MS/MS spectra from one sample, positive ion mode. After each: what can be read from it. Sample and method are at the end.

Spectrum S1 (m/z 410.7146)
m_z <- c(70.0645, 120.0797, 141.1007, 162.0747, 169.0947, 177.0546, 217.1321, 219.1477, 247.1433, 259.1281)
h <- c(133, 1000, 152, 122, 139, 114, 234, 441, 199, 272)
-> By mass alone: 70.0645 C4H8N+. tR 239 s.

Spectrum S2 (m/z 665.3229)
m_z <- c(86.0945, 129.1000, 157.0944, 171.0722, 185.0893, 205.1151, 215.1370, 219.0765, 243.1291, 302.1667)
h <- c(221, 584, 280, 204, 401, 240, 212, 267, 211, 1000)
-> By mass alone: 86.0945 C5H12N+. tR 194 s.

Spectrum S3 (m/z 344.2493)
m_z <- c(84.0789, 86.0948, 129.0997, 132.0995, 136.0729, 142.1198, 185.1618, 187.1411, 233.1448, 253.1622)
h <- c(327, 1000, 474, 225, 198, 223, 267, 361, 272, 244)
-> By mass alone: 86.0948 C5H12N+, 84.0789 C5H10N+. tR 190 s.

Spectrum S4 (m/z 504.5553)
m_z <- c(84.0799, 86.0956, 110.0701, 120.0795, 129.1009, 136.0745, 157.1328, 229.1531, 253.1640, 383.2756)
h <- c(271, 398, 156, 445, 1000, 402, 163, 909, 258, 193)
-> By mass alone: 86.0956 C5H12N+, 84.0799 C5H10N+. tR 207 s.

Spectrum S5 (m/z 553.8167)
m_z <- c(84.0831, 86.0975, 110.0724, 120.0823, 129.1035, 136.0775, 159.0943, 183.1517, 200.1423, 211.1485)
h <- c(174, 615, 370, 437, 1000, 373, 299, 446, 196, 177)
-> By mass alone: 86.0975 C5H12N+. tR 233 s.

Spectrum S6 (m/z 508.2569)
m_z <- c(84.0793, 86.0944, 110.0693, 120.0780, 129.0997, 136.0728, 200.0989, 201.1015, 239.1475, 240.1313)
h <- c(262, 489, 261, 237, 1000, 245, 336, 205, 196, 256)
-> By mass alone: 84.0793 C5H10N+. tR 175 s.

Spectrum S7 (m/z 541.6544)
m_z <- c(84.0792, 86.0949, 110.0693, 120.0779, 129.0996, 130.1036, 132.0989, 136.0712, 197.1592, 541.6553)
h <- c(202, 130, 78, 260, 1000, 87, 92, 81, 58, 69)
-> By mass alone: 86.0949 C5H12N+, 84.0792 C5H10N+. tR 183 s.

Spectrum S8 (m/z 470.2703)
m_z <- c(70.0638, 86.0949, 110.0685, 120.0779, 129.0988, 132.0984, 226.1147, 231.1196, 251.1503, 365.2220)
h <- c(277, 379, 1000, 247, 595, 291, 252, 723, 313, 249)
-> By mass alone: 86.0949 C5H12N+, 70.0638 C4H8N+. tR 179 s.

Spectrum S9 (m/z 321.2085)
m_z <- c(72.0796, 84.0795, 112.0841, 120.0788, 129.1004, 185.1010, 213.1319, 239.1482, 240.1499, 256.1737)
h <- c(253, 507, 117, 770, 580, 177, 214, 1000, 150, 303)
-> By mass alone: 84.0795 C5H10N+, 72.0796 C4H10N+. tR 196 s.

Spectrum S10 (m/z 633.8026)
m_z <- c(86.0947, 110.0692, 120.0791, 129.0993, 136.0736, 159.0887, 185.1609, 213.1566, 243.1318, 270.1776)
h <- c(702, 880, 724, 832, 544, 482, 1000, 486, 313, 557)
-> By mass alone: 86.0947 C5H12N+. tR 225 s.

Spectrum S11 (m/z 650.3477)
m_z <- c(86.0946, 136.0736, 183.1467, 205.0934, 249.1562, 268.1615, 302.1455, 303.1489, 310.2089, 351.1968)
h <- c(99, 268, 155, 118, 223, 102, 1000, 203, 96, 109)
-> By mass alone: 86.0946 C5H12N+. tR 256 s.

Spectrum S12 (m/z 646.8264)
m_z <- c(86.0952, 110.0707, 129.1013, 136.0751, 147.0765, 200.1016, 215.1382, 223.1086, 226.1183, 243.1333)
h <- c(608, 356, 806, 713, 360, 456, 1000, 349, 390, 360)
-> By mass alone: 86.0952 C5H12N+. tR 198 s.

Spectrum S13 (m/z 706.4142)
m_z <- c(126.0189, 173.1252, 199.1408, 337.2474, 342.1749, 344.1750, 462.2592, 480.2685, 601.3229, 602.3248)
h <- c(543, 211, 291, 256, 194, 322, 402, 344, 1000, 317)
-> By mass alone: 126.0189 C5H4NO3+. tR 243 s.

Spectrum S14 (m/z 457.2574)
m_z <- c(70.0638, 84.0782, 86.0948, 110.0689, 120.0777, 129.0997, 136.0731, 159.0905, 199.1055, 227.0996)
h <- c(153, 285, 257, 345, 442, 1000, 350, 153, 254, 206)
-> By mass alone: 86.0948 C5H12N+, 70.0638 C4H8N+. tR 177 s.

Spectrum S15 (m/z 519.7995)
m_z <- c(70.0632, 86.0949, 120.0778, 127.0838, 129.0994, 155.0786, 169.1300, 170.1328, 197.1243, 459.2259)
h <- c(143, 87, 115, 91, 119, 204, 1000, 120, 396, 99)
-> By mass alone: 86.0949 C5H12N+, 70.0632 C4H8N+. tR 218 s.

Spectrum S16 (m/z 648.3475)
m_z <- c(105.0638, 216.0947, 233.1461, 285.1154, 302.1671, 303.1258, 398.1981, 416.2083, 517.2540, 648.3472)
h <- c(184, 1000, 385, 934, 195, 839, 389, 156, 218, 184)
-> C27H50N7O11+; most likely C27H49N7O11 as [M+H]+. No structure assigned. tR 192 s.

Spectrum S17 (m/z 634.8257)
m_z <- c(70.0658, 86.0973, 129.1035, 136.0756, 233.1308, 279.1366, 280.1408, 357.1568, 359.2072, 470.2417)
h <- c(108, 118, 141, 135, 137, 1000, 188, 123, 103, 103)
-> By mass alone: 86.0973 C5H12N+, 70.0658 C4H8N+. tR 236 s.

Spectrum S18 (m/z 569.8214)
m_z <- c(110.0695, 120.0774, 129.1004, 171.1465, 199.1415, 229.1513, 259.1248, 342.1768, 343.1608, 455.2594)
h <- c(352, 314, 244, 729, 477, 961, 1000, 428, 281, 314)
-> No confident match or formula. tR 253 s.

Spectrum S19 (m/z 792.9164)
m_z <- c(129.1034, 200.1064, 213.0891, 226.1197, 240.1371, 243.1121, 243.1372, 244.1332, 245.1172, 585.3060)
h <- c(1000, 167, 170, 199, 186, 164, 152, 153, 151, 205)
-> Not annotated. tR 201 s.

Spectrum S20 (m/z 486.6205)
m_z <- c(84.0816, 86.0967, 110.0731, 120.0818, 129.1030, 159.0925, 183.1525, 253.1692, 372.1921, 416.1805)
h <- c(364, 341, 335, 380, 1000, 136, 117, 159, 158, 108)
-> By mass alone: 86.0967 C5H12N+, 84.0816 C5H10N+. tR 235 s.

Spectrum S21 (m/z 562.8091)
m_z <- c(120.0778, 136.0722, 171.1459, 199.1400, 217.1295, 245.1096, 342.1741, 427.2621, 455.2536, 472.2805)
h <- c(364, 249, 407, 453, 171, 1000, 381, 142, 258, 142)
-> No confident match or formula. tR 245 s.

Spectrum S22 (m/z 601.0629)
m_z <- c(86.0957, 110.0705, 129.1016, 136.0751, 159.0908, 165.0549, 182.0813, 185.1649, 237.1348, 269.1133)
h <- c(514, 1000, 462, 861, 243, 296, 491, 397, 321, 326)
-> By mass alone: 86.0957 C5H12N+. tR 231 s.

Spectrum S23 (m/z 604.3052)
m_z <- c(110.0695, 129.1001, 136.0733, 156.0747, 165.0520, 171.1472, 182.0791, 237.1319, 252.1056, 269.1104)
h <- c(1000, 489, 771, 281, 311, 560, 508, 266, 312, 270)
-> No confident match or formula. tR 226 s.

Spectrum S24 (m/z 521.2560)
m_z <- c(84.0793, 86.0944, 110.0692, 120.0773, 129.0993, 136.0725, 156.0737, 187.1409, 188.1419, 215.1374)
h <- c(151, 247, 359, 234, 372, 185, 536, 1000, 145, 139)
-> By mass alone: 84.0793 C5H10N+. tR 180 s.

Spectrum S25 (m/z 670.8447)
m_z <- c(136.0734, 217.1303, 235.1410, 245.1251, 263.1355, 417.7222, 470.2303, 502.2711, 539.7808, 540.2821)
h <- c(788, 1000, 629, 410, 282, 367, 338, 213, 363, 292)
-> No annotation. tR 224 s.

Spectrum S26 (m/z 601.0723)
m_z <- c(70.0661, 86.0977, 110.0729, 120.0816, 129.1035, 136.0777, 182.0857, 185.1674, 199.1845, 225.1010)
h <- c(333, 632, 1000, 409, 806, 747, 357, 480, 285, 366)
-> By mass alone: 70.0661 C4H8N+. tR 233 s.

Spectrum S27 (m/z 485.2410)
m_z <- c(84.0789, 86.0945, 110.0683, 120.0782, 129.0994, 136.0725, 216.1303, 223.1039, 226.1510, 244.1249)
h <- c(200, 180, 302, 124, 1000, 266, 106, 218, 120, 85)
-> By mass alone: 86.0945 C5H12N+, 84.0789 C5H10N+. tR 176 s.

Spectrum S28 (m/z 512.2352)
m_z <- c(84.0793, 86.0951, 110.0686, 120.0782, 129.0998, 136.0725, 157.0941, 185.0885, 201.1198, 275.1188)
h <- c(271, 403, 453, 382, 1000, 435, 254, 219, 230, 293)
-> By mass alone: 86.0951 C5H12N+, 84.0793 C5H10N+. tR 185 s.

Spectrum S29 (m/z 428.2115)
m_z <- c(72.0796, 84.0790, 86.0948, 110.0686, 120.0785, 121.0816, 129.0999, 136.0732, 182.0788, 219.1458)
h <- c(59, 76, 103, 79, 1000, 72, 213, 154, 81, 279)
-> By mass alone: 86.0948 C5H12N+, 84.0790 C5H10N+, 72.0796 C4H10N+. tR 184 s.

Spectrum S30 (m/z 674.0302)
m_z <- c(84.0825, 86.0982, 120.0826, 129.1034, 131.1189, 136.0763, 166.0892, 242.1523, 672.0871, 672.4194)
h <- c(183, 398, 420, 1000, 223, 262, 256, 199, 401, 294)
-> By mass alone: 131.1189 C6H15N2O+. tR 204 s.

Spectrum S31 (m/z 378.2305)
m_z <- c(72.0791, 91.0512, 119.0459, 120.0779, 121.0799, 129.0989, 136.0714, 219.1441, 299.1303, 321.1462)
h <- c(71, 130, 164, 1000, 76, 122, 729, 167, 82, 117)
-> By mass alone: 72.0791 C4H10N+. tR 216 s.

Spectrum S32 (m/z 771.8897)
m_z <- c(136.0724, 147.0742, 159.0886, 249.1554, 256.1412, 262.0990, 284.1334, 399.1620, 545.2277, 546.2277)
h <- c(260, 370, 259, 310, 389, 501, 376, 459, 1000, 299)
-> By mass alone: 147.0742 C5H11N2O3+. tR 248 s.

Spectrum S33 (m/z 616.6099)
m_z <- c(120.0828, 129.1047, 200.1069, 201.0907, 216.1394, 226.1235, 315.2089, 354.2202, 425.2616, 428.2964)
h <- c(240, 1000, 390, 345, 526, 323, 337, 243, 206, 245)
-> Not annotated. tR 202 s.

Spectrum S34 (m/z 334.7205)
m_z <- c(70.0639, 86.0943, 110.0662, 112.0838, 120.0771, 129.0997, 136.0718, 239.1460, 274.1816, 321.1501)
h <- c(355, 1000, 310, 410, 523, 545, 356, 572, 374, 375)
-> By mass alone: 70.0639 C4H8N+. tR 181 s.

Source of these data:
Source: Mus musculus
Acquired on: impact
This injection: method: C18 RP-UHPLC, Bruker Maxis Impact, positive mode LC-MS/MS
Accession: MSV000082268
